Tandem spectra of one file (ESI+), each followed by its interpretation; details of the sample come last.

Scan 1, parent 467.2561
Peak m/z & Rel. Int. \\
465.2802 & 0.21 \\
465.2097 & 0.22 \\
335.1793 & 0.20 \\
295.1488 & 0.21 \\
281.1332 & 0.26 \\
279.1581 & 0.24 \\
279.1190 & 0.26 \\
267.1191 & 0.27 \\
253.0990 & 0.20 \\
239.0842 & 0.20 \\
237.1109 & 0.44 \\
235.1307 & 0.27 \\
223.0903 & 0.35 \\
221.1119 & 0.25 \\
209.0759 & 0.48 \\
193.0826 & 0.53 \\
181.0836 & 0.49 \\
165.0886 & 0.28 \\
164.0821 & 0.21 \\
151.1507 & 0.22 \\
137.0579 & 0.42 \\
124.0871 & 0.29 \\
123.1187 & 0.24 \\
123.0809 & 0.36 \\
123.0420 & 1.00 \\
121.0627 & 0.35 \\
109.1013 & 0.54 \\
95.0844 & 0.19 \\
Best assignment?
[M+H]+ of C21H34N6O6, probably Probimane, CC(CN1CC(=O)N(CN2CCOCC2)C(=O)C1)N1CC(=O)N(CN2CCOCC2)C(=O)C1. Estimated probability 0.81. Retention time: 614 s.
Chance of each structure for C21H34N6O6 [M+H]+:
  Probimane, CC(CN1CC(=O)N(CN2CCOCC2)C(=O)C1)N1CC(=O)N(CN2CCOCC2)C(=O)C1, p=0.81
  something else, p=0.19

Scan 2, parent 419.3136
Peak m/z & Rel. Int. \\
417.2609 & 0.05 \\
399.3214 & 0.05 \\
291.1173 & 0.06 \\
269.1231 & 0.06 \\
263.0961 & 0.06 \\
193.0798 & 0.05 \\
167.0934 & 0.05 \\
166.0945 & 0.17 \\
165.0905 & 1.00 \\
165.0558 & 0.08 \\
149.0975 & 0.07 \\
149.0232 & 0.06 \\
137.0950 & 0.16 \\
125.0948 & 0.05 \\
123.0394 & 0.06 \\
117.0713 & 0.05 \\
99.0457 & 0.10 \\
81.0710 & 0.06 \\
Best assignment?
Tentative composition C26H43O4+. A better scan would help confirm this. Estimated probability 0.72. Retention time: 496 s.
Chance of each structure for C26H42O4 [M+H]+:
  11'-Carboxy-alpha-chromanol, Cc1c(C)c2c(c(C)c1O)CCC(C)(CCCC(C)CCCC(C)CCC(=O)O)O2, p=0.25
  something else, p=0.75

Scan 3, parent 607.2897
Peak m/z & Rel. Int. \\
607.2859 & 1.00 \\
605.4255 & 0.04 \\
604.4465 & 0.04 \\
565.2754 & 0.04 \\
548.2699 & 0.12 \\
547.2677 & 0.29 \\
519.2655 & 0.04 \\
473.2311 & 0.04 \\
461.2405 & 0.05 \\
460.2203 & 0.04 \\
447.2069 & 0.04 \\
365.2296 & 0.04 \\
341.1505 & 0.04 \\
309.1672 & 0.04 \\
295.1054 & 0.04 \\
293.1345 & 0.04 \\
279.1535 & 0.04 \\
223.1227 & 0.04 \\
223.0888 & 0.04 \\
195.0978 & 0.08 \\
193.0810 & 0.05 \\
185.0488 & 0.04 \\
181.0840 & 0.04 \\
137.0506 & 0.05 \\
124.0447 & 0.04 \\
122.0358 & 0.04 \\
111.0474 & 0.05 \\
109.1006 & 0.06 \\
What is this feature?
Precursor loses C2H4O2 to 547.2677. Fragments with one fitting formula: 109.1006 C8H13+. No confident formula. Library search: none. Retention time: 568 s.

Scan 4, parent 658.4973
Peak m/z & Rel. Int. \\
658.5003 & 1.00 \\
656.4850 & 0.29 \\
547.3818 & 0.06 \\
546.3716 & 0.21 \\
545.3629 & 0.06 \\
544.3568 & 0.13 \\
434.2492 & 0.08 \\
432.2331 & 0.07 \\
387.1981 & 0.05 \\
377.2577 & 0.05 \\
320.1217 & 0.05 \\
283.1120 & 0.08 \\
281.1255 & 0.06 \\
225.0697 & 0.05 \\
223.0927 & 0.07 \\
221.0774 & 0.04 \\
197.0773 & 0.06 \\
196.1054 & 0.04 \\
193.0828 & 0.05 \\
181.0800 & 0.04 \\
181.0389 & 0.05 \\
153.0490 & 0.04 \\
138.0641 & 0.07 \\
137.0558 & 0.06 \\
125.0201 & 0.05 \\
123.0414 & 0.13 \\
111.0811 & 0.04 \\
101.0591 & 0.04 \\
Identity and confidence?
Fragments with one fitting formula: 111.0811 C7H11O+. No confident formula. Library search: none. Retention time: 678 s.

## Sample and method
The study covers: Homo sapiens, Bacteria
MS platform: Orbitrap Fusion
Preparation in this study: Fecal samples; TMT MS3 quantitative proteomics on Orbitrap Fusion; metabolomics by LC-MS/MS on Bruker Maxis qTOF.
Title: UC Severity Multiomics MSV000082094
Tags: Ulcerative Colitis, Metaproteomics, Quantitative Proteomics
